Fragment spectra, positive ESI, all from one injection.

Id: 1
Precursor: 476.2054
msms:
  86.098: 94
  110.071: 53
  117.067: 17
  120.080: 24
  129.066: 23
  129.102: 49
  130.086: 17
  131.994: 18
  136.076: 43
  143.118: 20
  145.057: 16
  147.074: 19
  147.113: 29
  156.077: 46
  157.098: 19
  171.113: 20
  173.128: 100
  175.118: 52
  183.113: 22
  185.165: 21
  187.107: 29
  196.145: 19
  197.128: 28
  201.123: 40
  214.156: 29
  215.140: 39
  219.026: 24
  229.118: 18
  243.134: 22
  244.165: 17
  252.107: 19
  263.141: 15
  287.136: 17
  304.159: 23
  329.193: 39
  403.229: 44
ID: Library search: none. No confident formula. Small ions: 156.077 C6H10N3O2+, 129.066 C5H9N2O2+, 110.071 C5H8N3+. RT = 2.8 min

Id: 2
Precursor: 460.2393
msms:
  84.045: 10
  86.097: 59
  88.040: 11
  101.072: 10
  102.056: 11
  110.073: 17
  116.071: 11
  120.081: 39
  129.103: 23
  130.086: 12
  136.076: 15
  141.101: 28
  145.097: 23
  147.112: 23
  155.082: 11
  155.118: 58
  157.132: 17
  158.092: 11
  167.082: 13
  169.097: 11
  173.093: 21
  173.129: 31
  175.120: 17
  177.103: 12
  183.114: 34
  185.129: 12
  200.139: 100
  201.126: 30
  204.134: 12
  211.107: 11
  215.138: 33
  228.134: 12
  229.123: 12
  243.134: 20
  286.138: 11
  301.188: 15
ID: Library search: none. No confident formula. Small ions: 173.129 C8H17N2O2+, 155.118 C8H15N2O+, 86.097 C5H12N+. RT = 2.7 min

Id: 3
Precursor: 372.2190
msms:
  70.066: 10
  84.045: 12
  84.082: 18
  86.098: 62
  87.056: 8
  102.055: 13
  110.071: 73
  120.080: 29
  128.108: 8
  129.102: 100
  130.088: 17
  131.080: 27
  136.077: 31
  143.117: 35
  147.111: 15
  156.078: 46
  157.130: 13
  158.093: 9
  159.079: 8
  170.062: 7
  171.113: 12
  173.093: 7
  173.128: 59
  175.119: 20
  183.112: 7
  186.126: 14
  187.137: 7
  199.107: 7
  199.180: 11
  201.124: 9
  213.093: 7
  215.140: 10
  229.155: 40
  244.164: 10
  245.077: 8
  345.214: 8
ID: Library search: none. No confident formula. Small ions: 171.113 C8H15N2O2+, 110.071 C5H8N3+, 102.055 C4H8NO2+. RT = 2.8 min

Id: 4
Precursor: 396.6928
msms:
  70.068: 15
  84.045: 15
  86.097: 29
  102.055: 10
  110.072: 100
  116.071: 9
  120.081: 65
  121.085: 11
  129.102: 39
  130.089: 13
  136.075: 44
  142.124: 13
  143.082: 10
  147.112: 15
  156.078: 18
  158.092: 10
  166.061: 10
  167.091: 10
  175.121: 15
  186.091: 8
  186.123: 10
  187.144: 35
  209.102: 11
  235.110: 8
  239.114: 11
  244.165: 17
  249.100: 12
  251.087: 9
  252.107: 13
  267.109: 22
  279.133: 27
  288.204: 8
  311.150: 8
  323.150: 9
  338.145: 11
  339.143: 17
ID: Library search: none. No confident formula. Small ions: 158.092 C6H12N3O2+, 110.072 C5H8N3+, 84.045 C4H6NO+. RT = 2.8 min

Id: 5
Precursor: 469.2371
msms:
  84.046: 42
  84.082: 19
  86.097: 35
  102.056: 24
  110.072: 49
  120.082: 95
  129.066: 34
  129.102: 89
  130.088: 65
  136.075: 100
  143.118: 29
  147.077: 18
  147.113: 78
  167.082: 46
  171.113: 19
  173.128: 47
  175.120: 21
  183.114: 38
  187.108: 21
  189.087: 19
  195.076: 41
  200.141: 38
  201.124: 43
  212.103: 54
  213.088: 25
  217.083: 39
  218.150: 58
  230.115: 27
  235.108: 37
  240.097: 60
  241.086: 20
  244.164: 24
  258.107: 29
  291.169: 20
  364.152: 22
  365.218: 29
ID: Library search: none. No confident formula. Small ions: 167.082 C8H11N2O2+, 129.066 C5H9N2O2+, 86.097 C5H12N+. RT = 2.7 min

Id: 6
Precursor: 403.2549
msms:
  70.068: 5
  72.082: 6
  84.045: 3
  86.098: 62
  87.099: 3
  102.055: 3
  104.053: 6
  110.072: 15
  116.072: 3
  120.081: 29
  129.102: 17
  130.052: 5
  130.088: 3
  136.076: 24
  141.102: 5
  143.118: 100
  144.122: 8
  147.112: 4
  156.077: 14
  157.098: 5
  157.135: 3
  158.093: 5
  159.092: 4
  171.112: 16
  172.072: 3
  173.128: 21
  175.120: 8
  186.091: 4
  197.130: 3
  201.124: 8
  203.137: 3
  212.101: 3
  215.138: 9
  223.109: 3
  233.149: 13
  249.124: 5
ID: Main product ions: 233.149 C10H21N2O4+, 201.124 C9H17N2O3+, 171.112 C8H15N2O2+, 156.077 C6H10N3O2+, 143.118 C7H15N2O+, 110.072 C5H8N3+. C18H35N4O6+; most likely C18H34N4O6 as [M+H]+. No structure assigned. Estimated probability 0.75. RT = 2.8 min

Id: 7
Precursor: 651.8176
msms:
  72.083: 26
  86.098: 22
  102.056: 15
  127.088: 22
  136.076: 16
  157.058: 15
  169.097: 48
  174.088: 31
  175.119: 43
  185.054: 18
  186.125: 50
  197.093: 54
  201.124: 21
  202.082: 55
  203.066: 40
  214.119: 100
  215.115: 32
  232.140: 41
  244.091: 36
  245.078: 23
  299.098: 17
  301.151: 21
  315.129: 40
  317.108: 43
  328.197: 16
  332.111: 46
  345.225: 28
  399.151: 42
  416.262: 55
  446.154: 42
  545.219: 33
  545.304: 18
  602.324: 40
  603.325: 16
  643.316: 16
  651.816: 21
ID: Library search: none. No confident formula. Small ions: 169.097 C8H13N2O2+. RT = 2.8 min

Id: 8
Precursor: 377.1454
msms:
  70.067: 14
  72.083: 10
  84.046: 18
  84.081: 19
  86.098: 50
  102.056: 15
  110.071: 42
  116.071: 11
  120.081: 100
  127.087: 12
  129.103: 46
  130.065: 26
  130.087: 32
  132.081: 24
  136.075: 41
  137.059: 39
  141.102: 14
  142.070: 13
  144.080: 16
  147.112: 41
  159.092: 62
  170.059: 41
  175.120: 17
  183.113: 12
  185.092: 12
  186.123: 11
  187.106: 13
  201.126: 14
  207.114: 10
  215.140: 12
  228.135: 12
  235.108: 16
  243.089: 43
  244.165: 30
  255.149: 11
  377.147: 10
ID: [M+H]+ of C17H20N4O6; best candidate, uncertain: Riboflavin, Cc1cc2nc3c(=O)[nH]c(=O)nc-3n(CC(O)C(O)C(O)CO)c2cc1C. A better scan would help confirm this. Estimated probability 0.62. RT = 2.8 min.
Candidates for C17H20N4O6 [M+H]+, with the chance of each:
Riboflavin, Cc1cc2nc3c(=O)[nH]c(=O)nc-3n(CC(O)C(O)C(O)CO)c2cc1C 0.62
Cc1cc2nc(-c3nnco3)c(=O)n(CC(O)C(O)C(O)CO)c2cc1C 0.09
Cc1cccc2c1nc1c(=O)n(C)c(=O)nc-1n2CC(O)C(O)C(O)CO 0.05
Cc1cc2nc3[nH]c(=O)n(CC(O)C(O)C(O)CO)c(=O)c3nc2cc1C 0.05
something else 0.19

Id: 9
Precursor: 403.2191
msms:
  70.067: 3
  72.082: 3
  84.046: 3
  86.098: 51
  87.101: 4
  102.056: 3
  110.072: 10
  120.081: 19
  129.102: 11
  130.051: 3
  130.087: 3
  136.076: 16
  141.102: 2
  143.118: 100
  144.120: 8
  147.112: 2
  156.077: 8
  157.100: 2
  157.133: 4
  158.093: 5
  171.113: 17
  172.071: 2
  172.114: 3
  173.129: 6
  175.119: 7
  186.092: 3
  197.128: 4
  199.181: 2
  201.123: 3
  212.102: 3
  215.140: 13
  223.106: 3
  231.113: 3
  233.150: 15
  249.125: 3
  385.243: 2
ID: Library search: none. No confident formula. Small ions: 173.129 C8H17N2O2+, 156.077 C6H10N3O2+, 143.118 C7H15N2O+. RT = 2.8 min

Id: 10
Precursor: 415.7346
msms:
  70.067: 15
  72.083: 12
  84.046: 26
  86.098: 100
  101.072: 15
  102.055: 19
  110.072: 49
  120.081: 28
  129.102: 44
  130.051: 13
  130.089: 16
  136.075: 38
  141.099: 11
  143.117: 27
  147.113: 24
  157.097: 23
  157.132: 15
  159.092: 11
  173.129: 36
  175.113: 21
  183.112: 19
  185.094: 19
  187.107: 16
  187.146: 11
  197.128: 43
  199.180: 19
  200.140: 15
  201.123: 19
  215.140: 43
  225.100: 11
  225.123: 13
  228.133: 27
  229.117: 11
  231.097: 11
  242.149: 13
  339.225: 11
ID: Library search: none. No confident formula. Small ions: 173.129 C8H17N2O2+, 157.097 C7H13N2O2+, 102.055 C4H8NO2+. RT = 2.8 min

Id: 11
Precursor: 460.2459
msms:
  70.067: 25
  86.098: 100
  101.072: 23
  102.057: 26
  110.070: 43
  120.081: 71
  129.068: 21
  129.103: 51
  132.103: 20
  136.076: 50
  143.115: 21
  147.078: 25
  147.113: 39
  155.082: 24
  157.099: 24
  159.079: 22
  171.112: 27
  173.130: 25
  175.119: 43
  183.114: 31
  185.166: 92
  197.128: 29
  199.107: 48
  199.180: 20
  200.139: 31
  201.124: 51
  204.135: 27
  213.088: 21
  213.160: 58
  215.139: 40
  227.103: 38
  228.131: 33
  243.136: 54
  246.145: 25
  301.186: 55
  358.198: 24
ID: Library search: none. No confident formula. Small ions: 155.082 C7H11N2O2+, 132.103 C6H14NO2+. RT = 2.8 min

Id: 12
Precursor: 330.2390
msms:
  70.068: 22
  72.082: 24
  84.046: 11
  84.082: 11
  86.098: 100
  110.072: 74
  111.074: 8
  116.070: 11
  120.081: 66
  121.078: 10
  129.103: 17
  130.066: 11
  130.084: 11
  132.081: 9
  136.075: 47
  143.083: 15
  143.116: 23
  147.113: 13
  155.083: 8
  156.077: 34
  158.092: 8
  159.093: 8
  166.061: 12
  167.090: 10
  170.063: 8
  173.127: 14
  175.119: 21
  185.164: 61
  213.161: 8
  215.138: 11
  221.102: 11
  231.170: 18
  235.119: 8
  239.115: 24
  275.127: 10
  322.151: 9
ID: C16H32N3O4+; most likely C16H31N3O4 as [M+H]+. No structure assigned. Estimated probability 0.90. RT = 2.8 min

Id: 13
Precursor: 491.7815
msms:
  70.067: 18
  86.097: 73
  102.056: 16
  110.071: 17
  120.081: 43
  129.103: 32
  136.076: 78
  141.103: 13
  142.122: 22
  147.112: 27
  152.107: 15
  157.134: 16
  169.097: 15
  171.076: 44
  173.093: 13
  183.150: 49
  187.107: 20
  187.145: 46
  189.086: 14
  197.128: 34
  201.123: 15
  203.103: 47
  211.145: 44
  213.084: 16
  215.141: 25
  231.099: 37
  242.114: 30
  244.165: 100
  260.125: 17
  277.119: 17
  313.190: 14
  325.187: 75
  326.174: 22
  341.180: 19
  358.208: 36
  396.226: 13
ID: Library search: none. No confident formula. Small ions: 171.076 C7H11N2O3+, 157.134 C8H17N2O+, 110.071 C5H8N3+. RT = 2.8 min

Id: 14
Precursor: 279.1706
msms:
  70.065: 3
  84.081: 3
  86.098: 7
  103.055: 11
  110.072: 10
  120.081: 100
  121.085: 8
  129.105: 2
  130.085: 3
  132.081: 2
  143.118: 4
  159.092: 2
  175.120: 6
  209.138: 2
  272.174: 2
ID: [M+H]+ of C15H22N2O3; a weak lead is 2-[[(2S)-2-amino-3-phenylpropanoyl]amino]hexanoic acid, CCCCC(NC(=O)C(N)Cc1ccccc1)C(=O)O or something close to it. Estimated probability 0.52. RT = 2.8 min

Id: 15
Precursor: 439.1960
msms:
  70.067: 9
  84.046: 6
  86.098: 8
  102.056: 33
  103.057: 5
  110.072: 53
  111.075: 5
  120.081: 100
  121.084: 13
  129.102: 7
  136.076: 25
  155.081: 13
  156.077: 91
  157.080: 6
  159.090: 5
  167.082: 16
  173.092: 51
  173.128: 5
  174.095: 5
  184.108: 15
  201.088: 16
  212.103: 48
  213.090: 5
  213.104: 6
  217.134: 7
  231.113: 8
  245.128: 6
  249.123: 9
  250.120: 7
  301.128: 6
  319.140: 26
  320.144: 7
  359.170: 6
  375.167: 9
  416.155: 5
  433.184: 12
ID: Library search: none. No confident formula. Small ions: 173.092 C7H13N2O3+, 156.077 C6H10N3O2+, 102.056 C4H8NO2+. RT = 2.9 min

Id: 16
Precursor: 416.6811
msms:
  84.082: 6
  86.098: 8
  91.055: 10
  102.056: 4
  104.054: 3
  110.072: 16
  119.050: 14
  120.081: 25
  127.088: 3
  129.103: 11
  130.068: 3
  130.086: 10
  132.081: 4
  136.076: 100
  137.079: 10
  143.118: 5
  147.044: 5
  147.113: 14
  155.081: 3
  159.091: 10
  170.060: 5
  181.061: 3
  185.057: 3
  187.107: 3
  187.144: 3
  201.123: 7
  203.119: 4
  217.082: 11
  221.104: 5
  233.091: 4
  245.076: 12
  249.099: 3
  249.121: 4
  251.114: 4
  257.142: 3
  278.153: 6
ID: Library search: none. No confident formula. Small ions: 159.091 C10H11N2+, 130.086 C6H12NO2+, 91.055 C7H7+. RT = 2.9 min

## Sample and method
Sample origin: Mus musculus
Acquired on: impact
Study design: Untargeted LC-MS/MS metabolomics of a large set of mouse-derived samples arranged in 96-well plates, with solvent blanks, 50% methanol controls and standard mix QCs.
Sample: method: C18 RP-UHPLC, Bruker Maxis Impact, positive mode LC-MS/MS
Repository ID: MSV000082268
